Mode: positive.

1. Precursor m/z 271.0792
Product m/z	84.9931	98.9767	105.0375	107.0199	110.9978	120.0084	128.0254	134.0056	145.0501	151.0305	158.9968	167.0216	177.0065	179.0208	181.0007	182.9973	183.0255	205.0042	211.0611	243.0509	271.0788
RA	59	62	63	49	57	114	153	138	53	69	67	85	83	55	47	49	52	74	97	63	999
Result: The ion is C10H16NaO7+. Another ion of the same compound would help confirm this. Observed at 216 s.

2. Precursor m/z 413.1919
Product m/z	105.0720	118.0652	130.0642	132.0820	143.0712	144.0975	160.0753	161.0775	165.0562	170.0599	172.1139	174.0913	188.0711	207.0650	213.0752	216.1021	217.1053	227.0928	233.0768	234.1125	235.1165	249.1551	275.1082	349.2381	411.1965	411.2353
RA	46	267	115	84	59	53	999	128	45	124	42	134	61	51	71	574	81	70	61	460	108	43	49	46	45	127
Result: Tentatively Ethyl 2-hydroxy-3-(3-indolyl)propanoate glucoside, CCOC(=O)C(Cc1c[nH]c2ccccc12)OC1OC(CO)C(O)C(O)C1O or a related isomer (C19H25NO8, [M+NH4]+). Observed at 254 s.
Assigned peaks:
  m/z 118.0652 C8H8N+
  m/z 143.0712 C7H11O3+
  m/z 160.0753 C10H10NO+
  m/z 170.0599 C11H8NO+
  m/z 174.0913 C11H12NO+
  m/z 188.0711 C11H10NO2+
  m/z 207.0650 C11H11O4+
  m/z 213.0752 C10H13O5+
  m/z 216.1021 C13H14NO2+
  m/z 233.0768 C8H13N2O6+
  m/z 234.1125 C13H16NO3+
Possible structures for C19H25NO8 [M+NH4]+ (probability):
  Ethyl 2-hydroxy-3-(3-indolyl)propanoate glucoside, CCOC(=O)C(Cc1c[nH]c2ccccc12)OC1OC(CO)C(O)C(O)C1O, p=0.69
  none of these, p=0.31

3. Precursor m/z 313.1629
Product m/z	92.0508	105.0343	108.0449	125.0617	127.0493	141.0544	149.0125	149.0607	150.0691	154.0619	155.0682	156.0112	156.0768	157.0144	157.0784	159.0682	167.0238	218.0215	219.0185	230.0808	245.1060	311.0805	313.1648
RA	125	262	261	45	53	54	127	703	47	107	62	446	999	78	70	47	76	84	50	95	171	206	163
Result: Low-mass fragments fit 156.0768 C6H10N3O2+, 141.0544 C7H9O3+, 108.0449 C6H6NO+. Observed at 261 s.

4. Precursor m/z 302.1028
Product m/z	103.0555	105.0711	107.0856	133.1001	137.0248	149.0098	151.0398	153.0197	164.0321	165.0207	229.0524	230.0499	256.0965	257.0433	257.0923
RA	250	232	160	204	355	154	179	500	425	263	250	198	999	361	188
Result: Tentative composition C16H16NO5+. Observed at 274 s.

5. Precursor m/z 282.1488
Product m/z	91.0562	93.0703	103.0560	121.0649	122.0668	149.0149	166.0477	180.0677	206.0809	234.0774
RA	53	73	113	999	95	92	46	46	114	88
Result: Low-mass fragments fit 121.0649 C8H9O+, 93.0703 C7H9+. Tentative formulas, best first: C18H20NO2+ (score 0.37, explains 36%). Observed at 308 s.

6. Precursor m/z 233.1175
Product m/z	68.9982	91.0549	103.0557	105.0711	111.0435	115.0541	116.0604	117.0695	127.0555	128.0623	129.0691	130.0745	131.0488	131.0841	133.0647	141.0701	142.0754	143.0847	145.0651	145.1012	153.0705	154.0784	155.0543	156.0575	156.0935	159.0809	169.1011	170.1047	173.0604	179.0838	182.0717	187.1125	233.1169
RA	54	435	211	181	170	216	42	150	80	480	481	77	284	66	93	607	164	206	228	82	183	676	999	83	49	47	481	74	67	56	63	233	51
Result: Likely formula C14H16O3 ([M+H]+, ion C14H17O3+). Observed at 316 s.
Assigned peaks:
  m/z 68.9982 C3HO2+
  m/z 91.0549 C7H7+
  m/z 111.0435 C6H7O2+
  m/z 115.0541 C9H7+
  m/z 117.0695 C9H9+
  m/z 128.0623 C10H8+•
  m/z 129.0691 C10H9+
  m/z 131.0488 C9H7O+
  m/z 133.0647 C9H9O+
  m/z 141.0701 C11H9+ (C3H8O3 lost)
  m/z 145.0651 C10H9O+ (C4H8O2 lost)
  m/z 145.1012 C11H13+ (C3H4O3 lost)
  m/z 153.0705 C12H9+ (C2H8O3 lost)
  m/z 154.0784 C12H10+•
  m/z 159.0809 C11H11O+ (C3H6O2 lost)
  m/z 169.1011 C13H13+ (CH2O2 + H2O lost)
  m/z 173.0604 C11H9O2+ (C3H8O lost)
  m/z 187.1125 C13H15O+ (CH2O2 lost)
  m/z 233.1169 precursor

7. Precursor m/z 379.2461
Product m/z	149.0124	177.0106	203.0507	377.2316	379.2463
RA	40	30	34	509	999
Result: The ion is C20H36NaO5+. Another ion of the same compound would help confirm this. Observed at 362 s.

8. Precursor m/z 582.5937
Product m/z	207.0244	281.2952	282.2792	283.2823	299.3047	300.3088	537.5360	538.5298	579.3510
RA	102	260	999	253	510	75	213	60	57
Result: [M+NH4]+ of C36H72N2O2; probably N-[2-(hexadecanoylamino)ethyl]octadecanamide, CCCCCCCCCCCCCCCCCC(=O)NCCNC(=O)CCCCCCCCCCCCCCC or a near isomer. Observed at 721 s.
Assigned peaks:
  m/z 281.2952 C18H37N2+
  m/z 282.2792 C18H36NO+
  m/z 537.5360 C34H69N2O2+ (C2H7N lost)
  m/z 538.5298 C33H68N3O2+ (C3H8 lost)
Possible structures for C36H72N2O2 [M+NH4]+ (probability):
  N-[2-(hexadecanoylamino)ethyl]octadecanamide, CCCCCCCCCCCCCCCCCC(=O)NCCNC(=O)CCCCCCCCCCCCCCC, p=0.70
  none of these, p=0.30

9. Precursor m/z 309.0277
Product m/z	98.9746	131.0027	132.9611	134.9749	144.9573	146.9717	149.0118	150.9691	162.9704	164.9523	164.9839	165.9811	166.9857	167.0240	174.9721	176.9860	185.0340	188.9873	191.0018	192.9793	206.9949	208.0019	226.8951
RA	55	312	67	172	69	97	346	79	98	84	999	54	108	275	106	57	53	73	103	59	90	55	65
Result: Likely metal adduct ion. Observed at 808 s.

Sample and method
Source given for the study: food metagenome
Instrument: maXis
Preparation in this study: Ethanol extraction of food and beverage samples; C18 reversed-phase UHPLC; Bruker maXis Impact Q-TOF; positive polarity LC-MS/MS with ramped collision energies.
Extract: ethanol
Material: food and beverage
Method: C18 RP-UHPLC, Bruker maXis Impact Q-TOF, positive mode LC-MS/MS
Dataset: Global Foodomics dataset 3500
